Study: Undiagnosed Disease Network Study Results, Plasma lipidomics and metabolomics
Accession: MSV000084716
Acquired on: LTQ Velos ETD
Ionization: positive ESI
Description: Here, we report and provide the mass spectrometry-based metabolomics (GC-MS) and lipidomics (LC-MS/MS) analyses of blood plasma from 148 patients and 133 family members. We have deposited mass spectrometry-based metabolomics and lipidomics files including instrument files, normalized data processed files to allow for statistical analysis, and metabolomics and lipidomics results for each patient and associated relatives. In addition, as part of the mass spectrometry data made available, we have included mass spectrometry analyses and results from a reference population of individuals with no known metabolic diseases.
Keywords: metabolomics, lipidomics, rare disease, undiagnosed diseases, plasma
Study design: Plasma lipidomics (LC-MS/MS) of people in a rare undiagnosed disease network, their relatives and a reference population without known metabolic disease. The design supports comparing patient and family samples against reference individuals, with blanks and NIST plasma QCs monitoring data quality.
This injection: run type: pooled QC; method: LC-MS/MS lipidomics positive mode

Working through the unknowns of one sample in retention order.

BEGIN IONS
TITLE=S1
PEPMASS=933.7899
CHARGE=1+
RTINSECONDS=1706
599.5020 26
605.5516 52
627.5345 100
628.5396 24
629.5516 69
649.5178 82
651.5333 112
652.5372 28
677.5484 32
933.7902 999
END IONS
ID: Best ion formula, uncertain: C59H106NaO6+.
Peak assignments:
  605.5516 = C39H73O4+
  629.5516 = C41H73O4+
  649.5178 = C41H70NaO4+
  677.5484 = C43H74NaO4+
  933.7902 = C59H106NaO6+ (precursor)

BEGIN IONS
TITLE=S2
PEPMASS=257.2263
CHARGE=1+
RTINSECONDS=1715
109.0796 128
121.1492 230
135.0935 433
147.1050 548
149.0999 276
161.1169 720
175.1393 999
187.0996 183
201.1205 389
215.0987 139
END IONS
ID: Composition C19H29+; not identified further. A better scan would help confirm this. Some main peaks are unassigned, so the spectrum may be mixed.

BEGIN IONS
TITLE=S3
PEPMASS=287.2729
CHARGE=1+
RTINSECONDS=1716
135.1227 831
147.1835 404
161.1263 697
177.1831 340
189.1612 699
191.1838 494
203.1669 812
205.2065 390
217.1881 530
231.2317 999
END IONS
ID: Composition C21H35+; not identified further. A better scan would help confirm this. Some main peaks are unassigned, so the spectrum may be mixed.

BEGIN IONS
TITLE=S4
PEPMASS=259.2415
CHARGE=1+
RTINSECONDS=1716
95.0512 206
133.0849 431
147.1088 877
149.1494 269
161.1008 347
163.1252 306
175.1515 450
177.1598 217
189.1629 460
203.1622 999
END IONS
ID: Composition C19H31+; not identified further. A better scan would help confirm this. Some main peaks are unassigned, so the spectrum may be mixed.

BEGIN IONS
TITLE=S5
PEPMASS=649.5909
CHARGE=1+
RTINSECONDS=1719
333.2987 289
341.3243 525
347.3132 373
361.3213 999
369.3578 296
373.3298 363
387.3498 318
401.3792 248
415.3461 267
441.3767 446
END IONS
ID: Best ion formula, uncertain: C45H77O2+. Some main peaks are unassigned, so the spectrum may be mixed.

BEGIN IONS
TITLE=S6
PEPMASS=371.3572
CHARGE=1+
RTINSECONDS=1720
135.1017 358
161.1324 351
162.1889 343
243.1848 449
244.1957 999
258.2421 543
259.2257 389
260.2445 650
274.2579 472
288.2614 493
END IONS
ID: Small ions: 161.1324 C12H17+, 135.1017 C6H15O3+.

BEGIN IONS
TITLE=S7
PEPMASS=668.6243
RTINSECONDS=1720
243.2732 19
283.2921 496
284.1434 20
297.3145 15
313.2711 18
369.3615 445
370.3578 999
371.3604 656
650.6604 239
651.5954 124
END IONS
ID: Best ion formula, uncertain: C45H80NO2+. What was isolated is the M+2 isotope of that ion.

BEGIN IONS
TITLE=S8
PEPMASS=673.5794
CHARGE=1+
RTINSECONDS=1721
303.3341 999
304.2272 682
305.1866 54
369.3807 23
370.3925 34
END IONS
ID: Composition C45H76NaO2+; not identified further. What was isolated is the M+2 isotope of that ion.

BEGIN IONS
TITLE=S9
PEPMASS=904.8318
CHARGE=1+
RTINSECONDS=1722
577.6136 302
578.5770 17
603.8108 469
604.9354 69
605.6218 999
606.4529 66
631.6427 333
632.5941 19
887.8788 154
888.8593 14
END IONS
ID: Best ion formula, uncertain: C57H110NO6+.
Peak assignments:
  605.6218 = C41H81O2+

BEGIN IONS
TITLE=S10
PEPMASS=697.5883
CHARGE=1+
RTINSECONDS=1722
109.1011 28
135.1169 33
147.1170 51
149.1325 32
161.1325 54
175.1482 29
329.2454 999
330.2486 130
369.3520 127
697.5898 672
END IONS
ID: Ion C47H78NaO2+, likely [M+Na]+ of C47H78O2; structure open. Class: Steroids and steroid derivatives.
Peak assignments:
  147.1170 = C11H15+
  161.1325 = C12H17+
  329.2454 = C20H34NaO2+
  369.3520 = C27H45+
  697.5898 = C47H78NaO2+ (precursor)

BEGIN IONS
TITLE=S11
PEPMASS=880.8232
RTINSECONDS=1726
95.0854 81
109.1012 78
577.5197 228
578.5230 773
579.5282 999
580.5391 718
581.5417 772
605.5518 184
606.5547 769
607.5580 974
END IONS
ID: Composition C55H108NO6+; not identified further. What was isolated is the M+2 isotope of that ion.

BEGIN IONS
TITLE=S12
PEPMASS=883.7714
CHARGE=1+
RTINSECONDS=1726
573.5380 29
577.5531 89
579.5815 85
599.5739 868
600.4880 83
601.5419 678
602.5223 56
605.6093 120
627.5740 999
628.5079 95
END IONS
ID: Ion C55H104NaO6+, likely [M+Na]+ of C55H104O6; structure open. Class: Glycerolipids. A better scan would help confirm this.
Peak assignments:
  601.5419 = C36H73O6+
  627.5740 = C42H75O3+

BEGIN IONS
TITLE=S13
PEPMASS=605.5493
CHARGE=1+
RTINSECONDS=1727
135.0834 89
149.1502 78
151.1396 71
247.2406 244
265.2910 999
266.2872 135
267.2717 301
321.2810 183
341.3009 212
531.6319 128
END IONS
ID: Best ion formula, uncertain: C39H73O4+.

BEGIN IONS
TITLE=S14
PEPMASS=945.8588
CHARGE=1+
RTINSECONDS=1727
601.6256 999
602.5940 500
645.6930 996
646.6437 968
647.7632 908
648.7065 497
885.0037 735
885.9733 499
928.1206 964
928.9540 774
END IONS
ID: Best ion formula, uncertain: C59H113N2O6+. Another ion of the same compound would help confirm this.

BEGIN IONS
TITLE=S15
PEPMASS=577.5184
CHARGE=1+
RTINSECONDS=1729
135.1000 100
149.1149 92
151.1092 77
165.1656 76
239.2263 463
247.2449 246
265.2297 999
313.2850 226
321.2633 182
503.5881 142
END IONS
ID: Best ion formula, uncertain: C37H69O4+. A better scan would help confirm this. Some main peaks are unassigned, so the spectrum may be mixed.

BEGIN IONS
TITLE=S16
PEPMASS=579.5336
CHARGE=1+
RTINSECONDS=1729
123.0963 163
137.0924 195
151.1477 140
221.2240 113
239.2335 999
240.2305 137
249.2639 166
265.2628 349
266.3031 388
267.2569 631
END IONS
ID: Composition C37H71O4+; not identified further. A better scan would help confirm this.

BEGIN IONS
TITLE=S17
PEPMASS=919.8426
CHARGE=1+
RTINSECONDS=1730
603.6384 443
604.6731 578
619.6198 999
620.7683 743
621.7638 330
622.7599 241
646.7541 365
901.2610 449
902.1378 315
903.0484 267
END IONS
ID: Best ion formula, uncertain: C57H111N2O6+. Another ion of the same compound would help confirm this.

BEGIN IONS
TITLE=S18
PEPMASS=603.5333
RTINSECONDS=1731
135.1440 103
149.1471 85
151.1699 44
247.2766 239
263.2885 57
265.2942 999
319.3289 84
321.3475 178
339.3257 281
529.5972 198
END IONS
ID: Composition C39H71O4+; not identified further. A better scan would help confirm this. Some main peaks are unassigned, so the spectrum may be mixed.

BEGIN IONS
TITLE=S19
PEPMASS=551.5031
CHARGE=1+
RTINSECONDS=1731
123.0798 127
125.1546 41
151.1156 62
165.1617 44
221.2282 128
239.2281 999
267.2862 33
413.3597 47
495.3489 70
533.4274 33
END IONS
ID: Composition C35H67O4+; not identified further. A better scan would help confirm this.

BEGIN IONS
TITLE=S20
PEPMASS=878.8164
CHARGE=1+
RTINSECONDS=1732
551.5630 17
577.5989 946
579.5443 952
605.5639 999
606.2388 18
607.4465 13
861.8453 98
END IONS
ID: Best ion formula, uncertain: C55H108NO6+.

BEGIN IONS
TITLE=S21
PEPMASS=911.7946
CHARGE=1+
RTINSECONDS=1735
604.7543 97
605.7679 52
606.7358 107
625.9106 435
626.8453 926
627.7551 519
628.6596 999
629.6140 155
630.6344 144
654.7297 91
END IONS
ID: Composition C57H106NaO6+; not identified further. What was isolated is the M+2 isotope of that ion.

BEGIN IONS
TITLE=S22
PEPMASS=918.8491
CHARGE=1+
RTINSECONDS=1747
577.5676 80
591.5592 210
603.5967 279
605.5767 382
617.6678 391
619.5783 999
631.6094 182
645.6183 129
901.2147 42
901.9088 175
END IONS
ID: Composition C58H112NO6+; not identified further.

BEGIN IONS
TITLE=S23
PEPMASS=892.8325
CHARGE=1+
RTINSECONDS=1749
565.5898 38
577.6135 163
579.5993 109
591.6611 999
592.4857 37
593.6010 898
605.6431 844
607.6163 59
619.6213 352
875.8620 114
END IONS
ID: Best ion formula, uncertain: C56H110NO6+. A better scan would help confirm this.

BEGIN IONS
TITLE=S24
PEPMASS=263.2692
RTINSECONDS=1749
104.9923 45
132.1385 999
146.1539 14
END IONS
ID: Best ion formula, uncertain: C14H35N2O2+.
Peak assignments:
  132.1385 = C7H18NO+

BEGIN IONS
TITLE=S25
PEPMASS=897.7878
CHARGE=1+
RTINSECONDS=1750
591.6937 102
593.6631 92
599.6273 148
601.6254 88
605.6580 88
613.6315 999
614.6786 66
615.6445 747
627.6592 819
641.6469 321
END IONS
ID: Best ion formula, uncertain: C56H106NaO6+. A better scan would help confirm this.

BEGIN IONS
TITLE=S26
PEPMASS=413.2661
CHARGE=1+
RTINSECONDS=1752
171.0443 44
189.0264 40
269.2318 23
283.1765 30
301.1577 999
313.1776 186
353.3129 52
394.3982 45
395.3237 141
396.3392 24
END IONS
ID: Best ion formula, uncertain: C24H38NaO4+. A better scan would help confirm this.

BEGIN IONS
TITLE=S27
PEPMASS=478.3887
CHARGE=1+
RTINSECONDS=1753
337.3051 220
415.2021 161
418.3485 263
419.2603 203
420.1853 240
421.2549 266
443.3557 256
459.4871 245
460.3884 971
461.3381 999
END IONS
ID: Best ion formula, uncertain: C29H52NO4+. Some main peaks are unassigned, so the spectrum may be mixed.

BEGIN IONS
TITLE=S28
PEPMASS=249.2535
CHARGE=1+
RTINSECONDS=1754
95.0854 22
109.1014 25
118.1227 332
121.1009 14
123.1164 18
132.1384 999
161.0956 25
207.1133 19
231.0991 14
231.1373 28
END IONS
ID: Small ions: 132.1384 C7H18NO+, 118.1227 C6H16NO+.

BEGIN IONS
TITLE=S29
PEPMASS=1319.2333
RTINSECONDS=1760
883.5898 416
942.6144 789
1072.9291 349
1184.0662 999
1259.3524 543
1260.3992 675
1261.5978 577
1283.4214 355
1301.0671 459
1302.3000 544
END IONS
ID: Best ion formula, uncertain: C90H160NO4+. Another ion of the same compound would help confirm this.

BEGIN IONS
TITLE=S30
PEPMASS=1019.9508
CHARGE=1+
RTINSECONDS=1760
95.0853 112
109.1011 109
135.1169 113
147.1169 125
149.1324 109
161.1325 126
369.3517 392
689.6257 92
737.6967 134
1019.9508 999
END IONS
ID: Ion C72H123O2+, likely [M+H]+ of C72H122O2; structure open. A better scan would help confirm this.
Peak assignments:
  95.0853 = C7H11+
  109.1011 = C8H13+
  135.1169 = C10H15+
  147.1169 = C11H15+
  149.1324 = C11H17+
  161.1325 = C12H17+
  369.3517 = C27H45+
  689.6257 = C48H81O2+
  737.6967 = C54H89+
  1019.9508 = C72H123O2+ (precursor)
Possible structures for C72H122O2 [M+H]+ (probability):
  CC(C)CCCC(C)C1CCC2C3CC=C4CC(CCCCCCCCC=CCCCCCCCC(=O)OC5CCC6(C)C(=CCC7C6CCC6(C)C(C(C)CCCC(C)C)CCC76)C5)CCC4(C)C3CCC12C 25%
  none of these 75%

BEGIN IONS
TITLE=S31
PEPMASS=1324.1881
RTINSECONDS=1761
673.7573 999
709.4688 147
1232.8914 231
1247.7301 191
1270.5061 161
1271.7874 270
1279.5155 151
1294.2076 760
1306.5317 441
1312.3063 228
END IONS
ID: Best ion formula, uncertain: C90H156NaO4+. Another ion of the same compound would help confirm this.

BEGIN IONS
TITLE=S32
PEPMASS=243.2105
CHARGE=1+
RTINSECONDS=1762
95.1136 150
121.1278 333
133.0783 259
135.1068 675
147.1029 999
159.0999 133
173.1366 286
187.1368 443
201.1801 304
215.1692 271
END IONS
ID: Composition C18H27+; not identified further. A better scan would help confirm this. Some main peaks are unassigned, so the spectrum may be mixed.

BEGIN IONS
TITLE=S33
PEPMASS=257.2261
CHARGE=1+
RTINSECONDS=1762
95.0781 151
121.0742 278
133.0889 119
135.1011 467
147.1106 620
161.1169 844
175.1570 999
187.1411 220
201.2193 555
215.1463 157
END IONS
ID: Composition C19H29+; not identified further. A better scan would help confirm this. Some main peaks are unassigned, so the spectrum may be mixed.

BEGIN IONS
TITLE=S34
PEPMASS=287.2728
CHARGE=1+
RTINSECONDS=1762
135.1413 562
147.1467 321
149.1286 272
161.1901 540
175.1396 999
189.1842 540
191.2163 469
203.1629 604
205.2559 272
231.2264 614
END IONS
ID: Composition C21H35+; not identified further. A better scan would help confirm this. Some main peaks are unassigned, so the spectrum may be mixed.
